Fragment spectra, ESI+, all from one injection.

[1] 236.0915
- Vs, 60-100%: 218.0812 [C12H12NO3+ loss of H2O]
- S, 25-60%: 190.0863 [C11H12NO2+ loss of CH2O2], 236.0907 [C12H14NO4+ precursor]
- M, 5-25%: 166.0860 [C9H12NO2+ loss of C3H2O2], 176.0703 [C10H10NO2+ loss of C2H4O2], 120.0809 [C8H10N+], 208.0958, 124.0757 [C7H10NO+], 148.0745, 218.1172, 218.0572, 121.0644 [C8H9O+]
Result: C12H14NO4+; most likely C12H13NO4 as [M+H]+. No structure assigned. Estimated probability 0.86. RT 2.3 min.
Chance of each structure for C12H13NO4 [M+H]+: 2-(2-oxopropanoylamino)-3-phenylpropanoic acid, CC(=O)C(=O)NC(Cc1ccccc1)C(=O)O 26%; something else 74%

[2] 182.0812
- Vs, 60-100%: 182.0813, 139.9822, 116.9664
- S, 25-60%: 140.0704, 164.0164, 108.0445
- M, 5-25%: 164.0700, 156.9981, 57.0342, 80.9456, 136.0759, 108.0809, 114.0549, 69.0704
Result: Tentative composition C9H12NO3+. Much of the strong signal is not assigned to this ion. RT 2.4 min.

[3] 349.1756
- Vs, 60-100%: 195.0764 [C9H11N2O3+], 349.1758 [C18H25N2O5+ precursor]
- S, 25-60%: 123.0555 [C6H7N2O+]
- M, 5-25%: 55.0549 [C4H7+], 83.0861 [C6H11+], 73.0289 [C3H5O2+], 223.0963 [C12H15O4+]
Result: Tentative composition C18H25N2O5+. Estimated probability 0.83. RT 2.4 min.

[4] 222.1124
- Vs, 60-100%: 204.1016 [C12H14NO2+ loss of H2O]
- S, 25-60%: 176.1072 [C11H14NO+ loss of CH2O2], 176.0700 [C10H10NO2+ loss of C2H6O], 222.1115 [C12H16NO3+ precursor], 204.0668, 122.0603 [C7H8NO+], 91.0580
- M, 5-25%: 148.0755 [C9H10NO+ loss of C3H6O2], 82.0657 [C5H8N+], 162.0912 [C10H12NO+ loss of C2H4O2], 138.0548 [C7H8NO2+ loss of C5H8O], 148.1119 [C10H14N+ loss of C2H2O3], 194.1170 [C11H16NO2+ loss of CO], 105.0704 [C8H9+]
Result: C12H16NO3+; most likely C12H15NO3 as [M+H]+. No structure assigned. Estimated probability 0.75. RT 2.5 min.

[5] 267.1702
- Vs, 60-100%: 142.1228 [C8H16NO+]
- S, 25-60%: 267.1719 [C14H23N2O3+ precursor], 223.0865, 70.0656 [C4H8N+]
- M, 5-25%: 141.0546 [C7H9O3+], 155.0812 [C7H11N2O2+], 208.0906, 249.0946, 185.0707, 157.0652 [C11H9O+], 209.0976, 179.0690, 183.1122 [C9H15N2O2+ loss of C5H8O], 206.0828
Result: Tentative composition C14H23N2O3+. Estimated probability 0.61. RT 2.5 min.

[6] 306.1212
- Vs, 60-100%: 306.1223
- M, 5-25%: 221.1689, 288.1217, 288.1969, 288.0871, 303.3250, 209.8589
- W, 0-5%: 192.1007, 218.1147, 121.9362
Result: Composition C16H17N3NaO2+; not identified further. This ion alone may not settle the call. RT 2.5 min.

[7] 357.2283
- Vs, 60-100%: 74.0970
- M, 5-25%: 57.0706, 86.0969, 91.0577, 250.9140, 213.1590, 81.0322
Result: Low-mass fragments fit 86.0969 C5H12N+, 74.0970 C4H12N+. Candidate ion formulas, none certain: C20H29N4O2+ 0.27. RT 2.5 min.

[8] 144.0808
- Vs, 60-100%: 144.0807 [C10H10N+ precursor]
- M, 5-25%: 117.0704 [C9H9+ loss of HCN]
- W, 0-5%: 98.0606, 115.0542 [C9H7+ loss of CH3N], 116.0498 [C8H6N+ loss of C2H4], 88.0763, 73.0290, 116.9721, 136.8842, 54.0340 [C3H4N+ loss of C7H6], 53.0209
Result: Composition C10H10N+; not identified further. This scan alone may not settle the call. Estimated probability 0.98. RT 2.5 min.

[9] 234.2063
- Vs, 60-100%: 234.2062 [C12H28NO3+ precursor], 186.1852 [C11H24NO+ loss of CH4O2]
- M, 5-25%: 74.0606 [C3H8NO+], 122.0813 [C4H12NO3+], 88.0762 [C4H10NO+], 56.0502 [C3H6N+], 58.0658 [C3H8N+], 57.0706 [C4H9+], 71.0861 [C5H11+]
- W, 0-5%: 118.0865 [C5H12NO2+]
Result: [M+H]+ of C12H27NO3; best candidate, uncertain: N,N-bis(2-hydroxyethyl)octan-1-amine oxide, CCCCCCCC[N+]([O-])(CCO)CCO. Estimated probability 0.53. RT 2.6 min.
Chance of each structure for C12H27NO3 [M+H]+: N,N-bis(2-hydroxyethyl)octan-1-amine oxide, CCCCCCCC[N+]([O-])(CCO)CCO 53%; CCCCC(CC)C[N+]([O-])(CCO)CCO (in silico) 3%; something else 44%

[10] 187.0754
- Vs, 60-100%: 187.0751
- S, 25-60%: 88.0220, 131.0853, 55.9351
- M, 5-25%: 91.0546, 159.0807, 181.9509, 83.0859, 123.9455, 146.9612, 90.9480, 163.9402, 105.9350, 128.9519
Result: Tentative composition C12H11O2+. RT 2.6 min.

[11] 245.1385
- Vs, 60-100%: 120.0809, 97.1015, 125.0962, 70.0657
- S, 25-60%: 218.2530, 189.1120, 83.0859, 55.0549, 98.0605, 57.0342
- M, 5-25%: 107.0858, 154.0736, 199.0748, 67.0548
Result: Precursor loses C6H10O5 to 83.0859. Low-mass fragments fit 125.0962 C8H13O+, 120.0809 C8H10N+, 107.0858 C8H11+, 98.0605 C5H8NO+, 97.1015 C7H13+, 83.0859 C6H11+, 67.0548 C5H7+. RT 2.6 min.

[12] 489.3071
- Vs, 60-100%: 70.0658 [C4H8N+], 229.1547 [C11H21N2O3+]
- S, 25-60%: 120.0811 [C8H10N+]
- M, 5-25%: 86.0969 [C5H12N+], 224.1074 [C15H14NO+], 233.1646 [C14H21N2O+], 174.8731, 100.1345, 376.6543, 473.8228, 91.1024, 85.0287 [C4H5O2+]
Result: C26H41N4O5+; most likely C26H40N4O5 as [M+H]+. No structure assigned. Class: Polypeptides. Estimated probability 0.89. RT 2.6 min.

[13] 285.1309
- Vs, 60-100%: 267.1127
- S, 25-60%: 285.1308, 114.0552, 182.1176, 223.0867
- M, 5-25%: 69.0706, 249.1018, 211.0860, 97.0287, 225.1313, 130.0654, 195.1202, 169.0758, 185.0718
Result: Low-mass fragments fit 130.0654 C9H8N+, 114.0552 C5H8NO2+. RT 2.6 min.

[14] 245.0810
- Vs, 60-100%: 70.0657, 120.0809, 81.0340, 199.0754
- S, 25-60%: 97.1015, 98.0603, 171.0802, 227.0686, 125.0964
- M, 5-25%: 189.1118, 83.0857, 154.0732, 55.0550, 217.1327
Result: Precursor loses CH2O2 to 199.0754, C2H2O3 to 171.0802. Low-mass fragments fit 98.0603 C5H8NO+, 81.0340 C5H5O+, 70.0657 C4H8N+. RT 2.7 min.

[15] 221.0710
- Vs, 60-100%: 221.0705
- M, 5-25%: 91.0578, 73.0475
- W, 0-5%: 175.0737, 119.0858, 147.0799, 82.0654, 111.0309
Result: Tentative composition C14H9N2O+. RT 2.7 min.

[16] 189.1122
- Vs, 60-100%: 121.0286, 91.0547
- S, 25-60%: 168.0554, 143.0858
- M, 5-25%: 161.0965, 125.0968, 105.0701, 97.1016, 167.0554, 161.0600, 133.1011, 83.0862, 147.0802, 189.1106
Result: C9H17O4+; most likely C9H16O4 as [M+H]+. No structure assigned. Much of the strong signal is not assigned to this ion. RT 2.7 min.

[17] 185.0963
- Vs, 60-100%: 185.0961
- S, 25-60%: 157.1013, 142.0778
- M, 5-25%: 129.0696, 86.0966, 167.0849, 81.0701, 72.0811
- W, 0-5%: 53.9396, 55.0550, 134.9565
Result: Precursor loses H2O to 167.0849, CO to 157.1013. Low-mass fragments fit 157.1013 C12H13+. RT 2.8 min.

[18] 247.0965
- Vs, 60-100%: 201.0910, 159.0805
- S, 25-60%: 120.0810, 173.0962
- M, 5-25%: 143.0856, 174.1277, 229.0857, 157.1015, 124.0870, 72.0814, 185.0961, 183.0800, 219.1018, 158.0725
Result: Precursor loses H2O to 229.0857, CH2O2 to 201.0910, CH2O2 + H2O to 183.0800, C2H2O3 to 173.0962. Low-mass fragments fit 157.1015 C12H13+, 143.0856 C11H11+, 124.0870 C6H10N3+. RT 2.8 min.

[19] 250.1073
- Vs, 60-100%: 204.1019 [C12H14NO2+ loss of CH2O2]
- S, 25-60%: 250.1064 [C13H16NO4+ precursor], 219.9997
- M, 5-25%: 232.0965 [C13H14NO3+ loss of H2O], 235.0831, 190.0855, 120.0805 [C8H10N+], 160.1122 [C11H14N+ loss of C2H2O4]
- W, 0-5%: 228.9978, 84.0446 [C4H6NO+]
Result: C13H16NO4+; most likely C13H15NO4 as [M+H]+. No structure assigned. Estimated probability 0.74. RT 2.9 min.

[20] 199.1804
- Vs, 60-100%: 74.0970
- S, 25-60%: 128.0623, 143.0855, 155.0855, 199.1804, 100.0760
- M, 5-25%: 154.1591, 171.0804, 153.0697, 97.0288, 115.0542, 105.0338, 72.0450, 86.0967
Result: Composition C11H23N2O+; not identified further. Possibly formed in the source. RT 3.0 min.

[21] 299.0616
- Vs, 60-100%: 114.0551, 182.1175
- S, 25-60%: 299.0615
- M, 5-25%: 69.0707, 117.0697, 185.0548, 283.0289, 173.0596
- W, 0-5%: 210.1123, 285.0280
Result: Tentative composition C12H16N2O3PS+. This scan alone may not settle the call. RT 3.0 min.

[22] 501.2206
- Vs, 60-100%: 262.1047 [C12H17NNaO4+]
- S, 25-60%: 244.0940 [C12H15NNaO3+]
- M, 5-25%: 96.0812 [C6H10N+], 62.9354, 60.0322
- W, 0-5%: 343.1494
Result: Composition C24H34N2NaO8+; not identified further. This scan alone may not settle the call. Estimated probability 0.95. RT 3.1 min.

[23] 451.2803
- Vs, 60-100%: 123.0555 [C6H7N2O+]
- M, 5-25%: 157.1222 [C9H17O2+], 451.2812 [C24H39N2O6+ precursor], 69.0704 [C5H9+], 139.1115 [C9H15O+], 81.0702 [C6H9+], 211.1322, 93.0703 [C7H9+]
- W, 0-5%: 97.1011 [C7H13+]
Result: C24H39N2O6+; most likely C24H39N2O6 as [M]+. No structure assigned. Estimated probability 0.73. RT 3.3 min.

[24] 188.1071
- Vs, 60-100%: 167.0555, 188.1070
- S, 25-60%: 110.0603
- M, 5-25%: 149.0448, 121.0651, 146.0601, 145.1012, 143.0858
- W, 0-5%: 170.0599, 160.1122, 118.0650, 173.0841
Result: Composition C12H14NO+; not identified further. This scan alone may not settle the call. RT 3.3 min.

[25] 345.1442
- Vs, 60-100%: 228.1019 [C14H14NO2+]
- M, 5-25%: 200.1078 [C13H14NO+], 299.1381, 172.1116 [C12H14N+], 345.1427 [C18H21N2O5+ precursor]
Result: C18H21N2O5+; most likely C18H20N2O5 as [M+H]+. No structure assigned. Estimated probability 0.89. RT 3.5 min.

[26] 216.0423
- Vs, 60-100%: 173.0238 [C7H8ClNO2+•], 188.0472 [C8H11ClNO2+ loss of CO]
- M, 5-25%: 120.0810 [C8H10N+ loss of CHClO3], 153.0788, 170.0962, 69.0341 [C4H5O+], 146.0603 [C9H8NO+ loss of H3ClO2], 91.0546 [C7H7+]
- W, 0-5%: 118.0653 [C8H8N+ loss of CH3ClO3], 198.0907
Result: Tentatively N-(4-chloro-2,5-dimethoxyphenyl)formamide, COc1cc(NC=O)c(OC)cc1Cl or a related isomer (C9H10ClNO3, [M+H]+). Estimated probability 0.50. RT 3.6 min.
Chance of each structure for C9H10ClNO3 [M+H]+: N-(4-chloro-2,5-dimethoxyphenyl)formamide, COc1cc(NC=O)c(OC)cc1Cl 34%; something else 66%

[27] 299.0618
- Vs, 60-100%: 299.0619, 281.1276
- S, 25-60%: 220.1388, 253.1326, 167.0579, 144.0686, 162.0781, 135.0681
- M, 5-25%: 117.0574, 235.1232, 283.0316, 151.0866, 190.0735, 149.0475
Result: Not annotated. RT 3.6 min.

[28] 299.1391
- Vs, 60-100%: 299.1389 [C17H19N2O3+ precursor]
- M, 5-25%: 281.1279, 167.0577 [C8H9NO3+•], 253.1330 [C16H17N2O+ loss of CH2O2], 144.0681 [C9H8N2+•], 162.0784 [C9H10N2O+•], 135.0679 [C8H9NO+•], 149.0475 [C8H7NO2+•]
- W, 0-5%: 117.0575 [C8H7N+•], 222.8359, 235.1233 [C16H15N2+ loss of CH2O2 + H2O], 133.0759 [C8H9N2+], 188.0706 [C11H10NO2+], 283.0308
Result: Composition C17H19N2O3+; not identified further. Estimated probability 0.99. RT 3.6 min.

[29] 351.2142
- Vs, 60-100%: 351.2138 [C18H32NaO5+ precursor]
- M, 5-25%: 333.2035 [C18H30NaO4+ loss of H2O], 143.1650, 110.9836, 102.8940, 135.0659 [C5H11O4+]
- W, 0-5%: 80.0168
Result: Tentative composition C18H32NaO5+. This ion alone may not settle the call. Estimated probability 0.80. RT 3.6 min.

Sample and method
Organisms in the study include: Botrytis cinerea, Bacillus subtilis
Mass spectrometer: Q Exactive HF
Sample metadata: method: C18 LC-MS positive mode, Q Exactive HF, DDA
Study: Botrytis-Bacillus - Interaction
Accession: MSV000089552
